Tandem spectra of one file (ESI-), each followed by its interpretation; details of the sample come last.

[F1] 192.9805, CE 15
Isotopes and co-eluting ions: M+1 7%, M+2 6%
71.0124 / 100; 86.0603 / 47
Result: Composition C5H5O6S-; not identified further. A better scan would help confirm this. Retention time: 1.5 min.

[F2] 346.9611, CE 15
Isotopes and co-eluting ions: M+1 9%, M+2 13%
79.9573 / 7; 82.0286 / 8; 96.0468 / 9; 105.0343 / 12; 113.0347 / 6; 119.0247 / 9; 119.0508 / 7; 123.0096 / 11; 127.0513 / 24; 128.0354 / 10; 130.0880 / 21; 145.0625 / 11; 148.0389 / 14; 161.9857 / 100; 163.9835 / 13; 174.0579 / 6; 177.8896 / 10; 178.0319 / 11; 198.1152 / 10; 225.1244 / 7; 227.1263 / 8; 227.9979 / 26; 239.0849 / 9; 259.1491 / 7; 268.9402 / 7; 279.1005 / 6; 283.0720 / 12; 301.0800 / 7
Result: Not annotated. Retention time: 1.9 min.

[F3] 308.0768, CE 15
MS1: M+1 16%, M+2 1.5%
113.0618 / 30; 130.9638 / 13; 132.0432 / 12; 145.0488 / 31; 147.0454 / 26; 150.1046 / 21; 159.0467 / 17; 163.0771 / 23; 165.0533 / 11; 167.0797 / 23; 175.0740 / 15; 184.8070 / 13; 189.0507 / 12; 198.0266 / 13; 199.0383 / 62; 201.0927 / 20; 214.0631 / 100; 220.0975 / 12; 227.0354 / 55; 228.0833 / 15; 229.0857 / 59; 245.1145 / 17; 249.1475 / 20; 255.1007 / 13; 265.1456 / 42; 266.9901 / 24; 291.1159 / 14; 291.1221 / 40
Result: Mass differences fit C6H8O6 to 132.0432. Retention time: 3.4 min.

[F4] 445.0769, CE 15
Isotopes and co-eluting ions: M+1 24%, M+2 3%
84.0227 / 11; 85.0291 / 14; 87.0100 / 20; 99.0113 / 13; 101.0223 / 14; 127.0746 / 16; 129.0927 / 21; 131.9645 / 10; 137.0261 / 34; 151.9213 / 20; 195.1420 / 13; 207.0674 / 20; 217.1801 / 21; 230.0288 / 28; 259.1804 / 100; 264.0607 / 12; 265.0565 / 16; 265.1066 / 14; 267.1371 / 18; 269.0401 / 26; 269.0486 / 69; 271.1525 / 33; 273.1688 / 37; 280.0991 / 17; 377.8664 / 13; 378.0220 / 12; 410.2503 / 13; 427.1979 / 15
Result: Composition C21H17O11-; not identified further. A better scan would help confirm this. Much of the strong signal is not assigned to this ion. Retention time: 3.8 min.

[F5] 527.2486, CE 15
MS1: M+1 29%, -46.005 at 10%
96.9577 / 3; 113.0251 / 5 [C5H5O3-]; 186.9347 / 2; 194.9401 / 4; 201.9561 / 3; 205.0520 / 4; 219.0645 / 3; 252.0652 / 3; 255.7961 / 3; 263.9423 / 3; 280.9381 / 3; 291.7920 / 3; 319.1920 / 100 [C19H27O4-]; 320.1961 / 16; 321.2072 / 15 [C19H29O4-]; 322.2167 / 5; 327.1095 / 6 [C15H19O8-]; 350.7669 / 3; 366.9876 / 3; 379.1345 / 7; 381.2158 / 3; 403.2606 / 7; 404.8473 / 3; 411.0731 / 3; 481.2469 / 4 [C25H37O9- (loss of CH2O2)]; 482.2532 / 3; 497.7737 / 3; 523.1085 / 5
Result: Best ion formula, uncertain: C26H39O11-. Retention time: 4.5 min.

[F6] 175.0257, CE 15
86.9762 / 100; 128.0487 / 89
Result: Best ion formula, uncertain: C6H7O6-. May be an in-source fragment. Much of the strong signal is not assigned to this ion. The spectrum may be mixed. Retention time: 4.6 min.

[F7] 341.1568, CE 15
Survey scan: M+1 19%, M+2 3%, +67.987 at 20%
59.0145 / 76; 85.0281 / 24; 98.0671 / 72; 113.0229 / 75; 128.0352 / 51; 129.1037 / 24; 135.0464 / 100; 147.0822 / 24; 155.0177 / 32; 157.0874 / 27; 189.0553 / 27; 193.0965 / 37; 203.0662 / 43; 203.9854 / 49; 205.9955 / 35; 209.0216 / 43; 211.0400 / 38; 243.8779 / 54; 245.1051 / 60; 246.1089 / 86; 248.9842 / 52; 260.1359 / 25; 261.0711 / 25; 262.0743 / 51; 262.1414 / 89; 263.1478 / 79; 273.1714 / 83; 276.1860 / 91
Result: Best ion formula, uncertain: C15H26NaO7-. This ion alone may not settle the call. Retention time: 5.4 min.

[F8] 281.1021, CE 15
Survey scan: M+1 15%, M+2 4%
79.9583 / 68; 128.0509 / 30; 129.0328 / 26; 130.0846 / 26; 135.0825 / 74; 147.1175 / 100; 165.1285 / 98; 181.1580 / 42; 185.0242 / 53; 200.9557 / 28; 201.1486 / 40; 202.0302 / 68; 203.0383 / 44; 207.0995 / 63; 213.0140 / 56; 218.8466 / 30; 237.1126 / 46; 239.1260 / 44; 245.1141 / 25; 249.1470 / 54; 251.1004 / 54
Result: Mass differences fit CO2 to 237.1126. Candidate ion formulas, none certain: C14H17O6-, score 0.42. Retention time: 6.1 min.

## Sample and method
Instrument: Waters SYNAPT G2-S
